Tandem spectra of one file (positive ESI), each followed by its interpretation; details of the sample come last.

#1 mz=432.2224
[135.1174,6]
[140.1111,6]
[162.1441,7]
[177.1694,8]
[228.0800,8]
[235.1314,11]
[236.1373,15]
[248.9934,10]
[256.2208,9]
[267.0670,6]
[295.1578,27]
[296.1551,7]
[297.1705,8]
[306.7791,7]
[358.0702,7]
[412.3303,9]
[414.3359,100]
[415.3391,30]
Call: Ion formula probably C20H34NO9+. This scan alone may not settle the call. Some main peaks are unassigned, so the spectrum may be mixed. Retention time: 4.4 min.

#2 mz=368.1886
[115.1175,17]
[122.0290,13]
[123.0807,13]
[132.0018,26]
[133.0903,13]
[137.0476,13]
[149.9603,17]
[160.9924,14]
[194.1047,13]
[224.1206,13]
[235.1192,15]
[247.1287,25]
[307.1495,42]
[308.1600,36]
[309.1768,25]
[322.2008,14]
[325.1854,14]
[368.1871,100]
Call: Ion formula probably C19H30NO4S+. This scan alone may not settle the call. Retention time: 4.6 min.

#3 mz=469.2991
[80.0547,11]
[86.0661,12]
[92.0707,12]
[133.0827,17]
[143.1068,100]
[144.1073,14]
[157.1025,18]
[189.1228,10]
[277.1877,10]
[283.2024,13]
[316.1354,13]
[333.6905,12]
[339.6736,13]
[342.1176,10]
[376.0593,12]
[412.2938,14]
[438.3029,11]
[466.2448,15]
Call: Ion formula probably C22H45O10+. This scan alone may not settle the call. Retention time: 4.4 min.

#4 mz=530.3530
[77.0374,7]
[88.0365,7]
[102.0697,15]
[133.0844,12]
[137.1004,7]
[143.1061,100] C8H15O2+
[144.1008,18]
[177.1222,7]
[243.1040,7]
[300.1869,7]
[309.6864,7]
[340.6733,7]
[393.2028,7]
[513.3284,33] C24H49O11+ (NH3 lost)
[527.3318,9]
[528.2943,15]
[528.3666,13]
[530.3550,39] C24H52NO11+ (precursor)
Call: Tentatively CCCCCC(=O)OCCOCCOCCOCCOCCOCCOCCOCCOCCO (C24H48O11, [M+NH4]+). Likely class: Fatty Acyls. This scan alone may not settle the call. Retention time: 4.4 min.
Candidates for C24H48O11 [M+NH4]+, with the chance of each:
- CCCCCC(=O)OCCOCCOCCOCCOCCOCCOCCOCCOCCO: 67%
- none of these: 33%

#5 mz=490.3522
[121.0641,3] C8H9O+
[147.0809,4] C10H11O+
[161.1350,5]
[162.1374,4]
[169.0559,3]
[255.2152,6]
[273.2189,15]
[383.2943,5] C26H39O2+
[384.3003,4] C26H40O2+•
[394.3133,2]
[412.3189,6] C27H42NO2+ (C2H6O3 lost)
[413.3167,4]
[430.3299,30] C27H44NO3+ (C2H4O2 lost)
[431.3329,12]
[472.3436,7] C29H46NO4+ (H2O lost)
[487.2532,3]
[488.3388,10]
[490.3510,100] C29H48NO5+ (precursor)
Call: Ion formula probably C29H48NO5+. This scan alone may not settle the call. Retention time: 4.6 min.

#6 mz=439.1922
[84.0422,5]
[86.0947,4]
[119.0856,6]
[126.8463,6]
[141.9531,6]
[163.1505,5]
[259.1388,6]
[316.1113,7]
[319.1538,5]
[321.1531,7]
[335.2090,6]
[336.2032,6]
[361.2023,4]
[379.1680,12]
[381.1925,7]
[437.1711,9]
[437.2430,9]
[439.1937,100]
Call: Low-mass fragments fit 119.0856 C9H11+. Retention time: 4.4 min.

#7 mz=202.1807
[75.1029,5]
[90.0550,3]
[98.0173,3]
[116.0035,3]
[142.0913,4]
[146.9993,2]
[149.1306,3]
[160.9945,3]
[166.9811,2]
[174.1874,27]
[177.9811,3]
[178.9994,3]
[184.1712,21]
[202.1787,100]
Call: Ion formula C11H24NO2+; adduct and structure open. This scan alone may not settle the call. Retention time: 4.5 min.

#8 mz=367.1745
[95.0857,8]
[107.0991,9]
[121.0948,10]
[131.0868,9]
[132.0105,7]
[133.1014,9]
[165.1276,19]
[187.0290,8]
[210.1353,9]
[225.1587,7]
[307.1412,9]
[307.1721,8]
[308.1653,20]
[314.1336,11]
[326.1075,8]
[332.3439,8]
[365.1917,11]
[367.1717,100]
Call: Ion formula probably C17H28NaO7+. This scan alone may not settle the call. Retention time: 4.5 min.

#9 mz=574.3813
[80.0570,10]
[90.0633,10]
[133.0882,22]
[143.1068,100] C8H15O2+
[144.0804,13] C10H10N+
[144.1069,14]
[150.0942,10]
[167.0088,10]
[168.0930,13] C13H12+•
[311.6636,12]
[415.2109,10]
[441.2805,11]
[473.1599,15]
[482.2807,11]
[519.0273,9]
[557.3430,21]
[558.3790,12]
[571.3486,12]
Call: Ion formula C26H56NO12+; adduct and structure open. This scan alone may not settle the call. Retention time: 4.5 min.

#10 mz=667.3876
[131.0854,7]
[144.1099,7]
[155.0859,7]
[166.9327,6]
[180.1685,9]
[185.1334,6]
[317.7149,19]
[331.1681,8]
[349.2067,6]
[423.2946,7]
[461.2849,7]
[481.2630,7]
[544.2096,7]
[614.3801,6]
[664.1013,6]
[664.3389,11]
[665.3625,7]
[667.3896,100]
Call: Ion formula C30H60NaO14+; adduct and structure open. This ion alone may not settle the call. Retention time: 4.6 min.

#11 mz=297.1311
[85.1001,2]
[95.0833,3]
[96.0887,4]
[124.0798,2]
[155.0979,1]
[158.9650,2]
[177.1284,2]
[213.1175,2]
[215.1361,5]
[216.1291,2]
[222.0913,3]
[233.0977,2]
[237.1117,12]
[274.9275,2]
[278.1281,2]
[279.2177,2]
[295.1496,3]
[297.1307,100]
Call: Ion formula C13H22NaO6+; adduct and structure open. This scan alone may not settle the call. Retention time: 4.4 min.

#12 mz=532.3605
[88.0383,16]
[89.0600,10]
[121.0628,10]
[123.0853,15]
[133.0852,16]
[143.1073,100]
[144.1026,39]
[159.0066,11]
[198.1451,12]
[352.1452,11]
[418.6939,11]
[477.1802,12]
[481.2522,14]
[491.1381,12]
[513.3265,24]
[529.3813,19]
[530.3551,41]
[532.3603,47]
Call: Ion formula probably C31H50NO6+. This scan alone may not settle the call. Retention time: 4.4 min.

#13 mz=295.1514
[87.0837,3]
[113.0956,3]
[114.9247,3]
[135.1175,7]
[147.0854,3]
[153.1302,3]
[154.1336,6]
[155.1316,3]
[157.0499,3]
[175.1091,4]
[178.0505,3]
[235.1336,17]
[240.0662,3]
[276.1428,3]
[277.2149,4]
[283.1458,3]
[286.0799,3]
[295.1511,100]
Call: Ion formula probably C14H24NaO5+. Retention time: 4.5 min.

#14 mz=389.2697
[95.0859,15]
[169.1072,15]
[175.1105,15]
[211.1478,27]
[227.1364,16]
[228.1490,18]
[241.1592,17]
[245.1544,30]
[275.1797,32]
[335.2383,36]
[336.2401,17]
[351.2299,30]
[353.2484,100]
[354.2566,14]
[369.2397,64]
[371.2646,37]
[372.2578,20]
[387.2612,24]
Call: Neutral losses: 2 H2O to 353.2484, 3 H2O to 335.2383. Low-mass fragments fit 95.0859 C7H11+. Retention time: 4.5 min.

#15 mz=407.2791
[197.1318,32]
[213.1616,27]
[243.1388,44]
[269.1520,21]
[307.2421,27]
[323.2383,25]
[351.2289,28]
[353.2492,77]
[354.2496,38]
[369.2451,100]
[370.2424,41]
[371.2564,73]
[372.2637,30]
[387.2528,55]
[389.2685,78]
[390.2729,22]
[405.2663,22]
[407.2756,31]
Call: Ion formula C24H39O5+; adduct and structure open. This scan alone may not settle the call. Retention time: 4.5 min.

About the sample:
Source: Homo sapiens
Acquired on: maXis impact HD
Method: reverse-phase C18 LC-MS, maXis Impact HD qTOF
Extract: 90% ethanol-water
Material: stool (fecal swab)
Title: American Gut Phase 1 - Metabolomics
